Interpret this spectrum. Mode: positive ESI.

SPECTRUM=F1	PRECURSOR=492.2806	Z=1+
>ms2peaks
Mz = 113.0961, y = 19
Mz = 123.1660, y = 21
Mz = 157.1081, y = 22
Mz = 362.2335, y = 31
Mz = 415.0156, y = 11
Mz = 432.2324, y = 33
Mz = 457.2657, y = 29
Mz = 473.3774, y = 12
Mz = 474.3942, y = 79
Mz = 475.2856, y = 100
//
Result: By mass alone: 157.1081 C6H13N4O+, 113.0961 C7H13O+. Formula: undetermined. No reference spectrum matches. Observed at 10 s.

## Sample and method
Mass spectrometer: LTQ Velos ETD
Sample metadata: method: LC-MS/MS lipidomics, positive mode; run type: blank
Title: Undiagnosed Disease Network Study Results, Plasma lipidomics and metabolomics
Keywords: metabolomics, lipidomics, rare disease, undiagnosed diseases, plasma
